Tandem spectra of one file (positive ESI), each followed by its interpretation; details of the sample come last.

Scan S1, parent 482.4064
97.1015;5.44%[C7H13+] 99.1171;2.33% 104.1074;49.59% 105.1106;10.12% 111.1171;3.55% 113.1328;3.11% 117.0916;4.30%[C6H13O2+] 125.0004;3.12% 125.1330;2.23% 133.0865;100.00% 151.0970;2.12% 177.1129;29.96% 181.0267;9.01% 182.0304;2.63% 183.2117;3.64% 184.0742;13.79% 185.0779;3.38% 195.1233;6.15%[C8H19O5+] 221.1390;2.98% 227.2381;2.20% 239.1496;5.79%[C10H23O6+] 240.1005;11.53% 241.1040;6.89% 271.2639;5.28% 283.1763;20.40%[C12H27O7+ (loss of C13H29N)] 341.2976;4.85% 465.3799;6.60%[C25H53O7+ (loss of NH3)]
Identity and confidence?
Best ion formula, uncertain: C25H56NO7+. A better scan would help confirm this. Estimated probability 0.89. tR 493 s.

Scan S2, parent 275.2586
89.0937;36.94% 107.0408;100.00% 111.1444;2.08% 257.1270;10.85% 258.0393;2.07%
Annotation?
Best ion formula, uncertain: C16H35O3+. A better scan would help confirm this. Some main peaks are unassigned, so the spectrum may be mixed. tR 492 s.

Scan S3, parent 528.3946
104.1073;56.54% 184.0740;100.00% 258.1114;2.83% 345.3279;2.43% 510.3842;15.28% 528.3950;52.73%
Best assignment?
Losses from the precursor: H2O to 510.3842. Fragments with one fitting formula: 104.1073 C5H14NO+. Often a marker: 104.1073 (choline); isomers are possible. Ranked ion formulas (unconfirmed): C28H55N3O4P+ (score 0.11, explains 93%). tR 480 s.

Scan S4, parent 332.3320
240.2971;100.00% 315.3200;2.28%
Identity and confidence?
Best ion formula, uncertain: C23H42N+. Some main peaks are unassigned, so the spectrum may be mixed. tR 471 s.

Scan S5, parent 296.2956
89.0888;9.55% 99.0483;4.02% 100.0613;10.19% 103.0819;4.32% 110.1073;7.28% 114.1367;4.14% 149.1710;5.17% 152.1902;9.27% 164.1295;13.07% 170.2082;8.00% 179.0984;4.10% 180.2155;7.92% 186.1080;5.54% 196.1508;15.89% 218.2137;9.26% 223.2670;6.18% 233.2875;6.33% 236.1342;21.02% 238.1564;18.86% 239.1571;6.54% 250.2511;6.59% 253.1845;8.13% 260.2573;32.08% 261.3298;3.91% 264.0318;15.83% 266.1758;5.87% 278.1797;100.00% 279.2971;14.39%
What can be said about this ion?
Best ion formula, uncertain: C19H38NO+. A better scan would help confirm this. Some main peaks are unassigned, so the spectrum may be mixed. tR 490 s.

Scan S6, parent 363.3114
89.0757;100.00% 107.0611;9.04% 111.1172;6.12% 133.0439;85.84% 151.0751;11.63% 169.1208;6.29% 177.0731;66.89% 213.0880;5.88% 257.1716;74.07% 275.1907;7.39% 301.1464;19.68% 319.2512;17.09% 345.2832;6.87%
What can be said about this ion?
The ion is C20H43O5+. A better scan would help confirm this. Some main peaks are unassigned, so the spectrum may be mixed. tR 468 s.

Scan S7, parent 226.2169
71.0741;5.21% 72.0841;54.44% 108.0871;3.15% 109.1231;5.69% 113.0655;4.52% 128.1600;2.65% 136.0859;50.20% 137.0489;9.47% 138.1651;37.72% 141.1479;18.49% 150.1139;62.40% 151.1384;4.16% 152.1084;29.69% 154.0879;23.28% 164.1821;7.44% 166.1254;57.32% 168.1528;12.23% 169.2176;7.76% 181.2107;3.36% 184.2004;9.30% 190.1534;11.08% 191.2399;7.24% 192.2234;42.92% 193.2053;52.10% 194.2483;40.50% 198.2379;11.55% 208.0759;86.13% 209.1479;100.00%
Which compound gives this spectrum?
Best ion formula, uncertain: C14H28NO+. Another ion of the same compound would help confirm this. Some main peaks are unassigned, so the spectrum may be mixed. tR 502 s.

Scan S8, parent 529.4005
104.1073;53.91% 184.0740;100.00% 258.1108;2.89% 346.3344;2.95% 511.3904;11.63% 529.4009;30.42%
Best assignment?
Losses from the precursor: H2O to 511.3904. Ranked ion formulas (unconfirmed): C32H53N2O4+ (score 0.59, explains 93%); C25H58N2O7P+ (score 0.37, explains 100%). The first would be C32H52N2O4 as [M+H]+. Assuming C32H53N2O4+: fragments: 511.3904 C32H51N2O3+, 104.1073 C5H14NO+. tR 479 s.

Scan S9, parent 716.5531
97.1015;6.36%[C7H13+] 99.1171;2.66% 111.1172;4.99%[C8H15+] 117.0914;13.10%[C6H13O2+] 125.1332;2.44% 127.1484;2.27% 131.0706;4.79%[C6H11O3+] 133.0864;100.00%[C6H13O3+] 135.1019;2.60% 177.1128;28.74%[C8H17O4+] 197.2268;3.34% 221.1397;4.15%[C10H21O5+] 285.2807;2.62% 716.5569;2.06%[C36H78NO12+ (precursor)]
Which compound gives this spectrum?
[M+NH4]+ of C36H74O12; a weak lead is CCCCCCCCCCCCCCOCCOCCOCCOCCOCCOCCOCCOCCOCCOCCOCCO or something close to it. Estimated probability 0.52. tR 500 s.
Possible structures for C36H74O12 [M+NH4]+ (probability): CCCCCCCCCCCCCCOCCOCCOCCOCCOCCOCCOCCOCCOCCOCCOCCO, p=52%; something else, p=48%

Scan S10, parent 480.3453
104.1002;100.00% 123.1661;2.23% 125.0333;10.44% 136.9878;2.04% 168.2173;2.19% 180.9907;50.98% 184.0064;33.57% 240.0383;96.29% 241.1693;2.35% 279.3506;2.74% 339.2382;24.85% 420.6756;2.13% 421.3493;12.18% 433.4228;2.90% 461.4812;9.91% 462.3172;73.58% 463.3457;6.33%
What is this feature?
Best ion formula, uncertain: C24H51NO6P+. A better scan would help confirm this. Some main peaks are unassigned, so the spectrum may be mixed. tR 498 s.

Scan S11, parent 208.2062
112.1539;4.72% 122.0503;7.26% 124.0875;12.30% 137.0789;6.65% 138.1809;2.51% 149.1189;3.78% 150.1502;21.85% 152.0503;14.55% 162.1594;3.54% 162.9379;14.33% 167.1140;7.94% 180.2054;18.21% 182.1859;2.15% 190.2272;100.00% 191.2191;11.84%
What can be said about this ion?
Best ion formula, uncertain: C14H26N+. A better scan would help confirm this. Some main peaks are unassigned, so the spectrum may be mixed. tR 500 s.

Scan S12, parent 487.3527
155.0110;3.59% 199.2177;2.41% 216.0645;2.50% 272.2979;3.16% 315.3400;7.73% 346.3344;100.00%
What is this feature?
Losses from the precursor: C2H8NO4P to 346.3344. Ranked ion formulas (unconfirmed): C27H48N2NaO4+ (score 0.08, explains 77%). tR 495 s.

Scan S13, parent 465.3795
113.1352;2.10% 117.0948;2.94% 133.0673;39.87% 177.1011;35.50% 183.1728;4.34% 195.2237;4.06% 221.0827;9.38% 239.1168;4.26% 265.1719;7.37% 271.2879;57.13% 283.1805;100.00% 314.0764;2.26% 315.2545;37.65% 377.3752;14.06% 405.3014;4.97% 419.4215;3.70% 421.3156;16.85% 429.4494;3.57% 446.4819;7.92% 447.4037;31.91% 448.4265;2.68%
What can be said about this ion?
The ion is C25H53O7+. A better scan would help confirm this. Some main peaks are unassigned, so the spectrum may be mixed. tR 496 s.

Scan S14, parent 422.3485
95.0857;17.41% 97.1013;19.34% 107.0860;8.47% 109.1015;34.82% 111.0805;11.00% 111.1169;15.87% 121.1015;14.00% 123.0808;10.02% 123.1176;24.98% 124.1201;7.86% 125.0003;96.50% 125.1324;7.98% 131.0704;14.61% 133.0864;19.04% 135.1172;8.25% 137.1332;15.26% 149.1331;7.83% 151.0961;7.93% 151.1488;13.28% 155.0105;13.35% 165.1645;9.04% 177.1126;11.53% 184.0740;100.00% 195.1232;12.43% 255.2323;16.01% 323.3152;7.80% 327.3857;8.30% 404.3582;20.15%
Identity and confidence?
Fragments with one fitting formula: 165.1645 C12H21+, 151.1488 C11H19+, 149.1331 C11H17+, 137.1332 C10H17+, 135.1172 C10H15+, 133.0864 C6H13O3+, 125.1324 C9H17+, 123.1176 C9H15+, 123.0808 C8H11O+, 121.1015 C9H13+, 111.1169 C8H15+, 109.1015 C8H13+, 107.0860 C8H11+, 97.1013 C7H13+, 95.0857 C7H11+. Often a marker: 133.0864 (polyethylene glycol unit); isomers are possible. tR 499 s.

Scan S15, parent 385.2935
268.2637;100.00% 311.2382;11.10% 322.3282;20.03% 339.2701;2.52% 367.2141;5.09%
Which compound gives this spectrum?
The ion is C20H42NaO5+. Another ion of the same compound would help confirm this. Some main peaks are unassigned, so the spectrum may be mixed. tR 470 s.

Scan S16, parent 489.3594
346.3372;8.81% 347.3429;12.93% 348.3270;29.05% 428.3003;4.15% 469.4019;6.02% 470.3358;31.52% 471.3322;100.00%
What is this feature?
The ion is C30H49O5+. A better scan would help confirm this. Some main peaks are unassigned, so the spectrum may be mixed. tR 491 s.

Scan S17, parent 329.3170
268.2643;100.00%[C17H34NO+ (loss of C2H7NO)] 329.3181;15.58%[C19H41N2O2+ (precursor)]
Which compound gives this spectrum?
The ion is C19H41N2O2+. A better scan would help confirm this. Estimated probability 0.94. tR 493 s.
Possible structures for C19H40N2O2 [M+H]+ (probability): N,N-dimethyl-3-(tetradecanoylamino)propan-1-amine oxide, CCCCCCCCCCCCCC(=O)NCCC[N+](C)(C)[O-], p=28%; something else, p=72%

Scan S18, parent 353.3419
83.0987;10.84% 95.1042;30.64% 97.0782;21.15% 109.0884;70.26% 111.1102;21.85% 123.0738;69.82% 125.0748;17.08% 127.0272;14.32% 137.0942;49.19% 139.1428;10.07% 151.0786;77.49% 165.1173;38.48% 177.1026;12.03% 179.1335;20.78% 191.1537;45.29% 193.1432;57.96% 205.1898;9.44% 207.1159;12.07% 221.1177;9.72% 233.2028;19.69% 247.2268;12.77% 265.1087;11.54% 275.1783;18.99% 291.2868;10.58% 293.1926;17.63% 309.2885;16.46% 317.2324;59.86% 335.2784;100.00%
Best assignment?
The ion is C23H45O2+. A better scan would help confirm this. Some main peaks are unassigned, so the spectrum may be mixed. tR 502 s.

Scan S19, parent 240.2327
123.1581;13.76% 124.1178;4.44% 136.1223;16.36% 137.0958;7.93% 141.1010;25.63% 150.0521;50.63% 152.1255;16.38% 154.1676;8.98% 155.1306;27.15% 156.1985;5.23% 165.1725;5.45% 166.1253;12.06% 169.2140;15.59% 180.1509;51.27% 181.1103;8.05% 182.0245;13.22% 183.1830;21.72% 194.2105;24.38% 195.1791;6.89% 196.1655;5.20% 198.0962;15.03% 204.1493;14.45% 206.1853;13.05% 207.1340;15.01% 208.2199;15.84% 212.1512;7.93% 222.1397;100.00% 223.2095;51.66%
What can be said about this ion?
Best ion formula, uncertain: C15H30NO+. Some main peaks are unassigned, so the spectrum may be mixed. tR 501 s.

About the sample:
Organism or sample type: Homo sapiens
Mass spectrometer: LTQ Orbitrap Velos
Run details: time: 24 h; strain: HEK293T-ACE2; material: cells; treatment: mock infection
Study: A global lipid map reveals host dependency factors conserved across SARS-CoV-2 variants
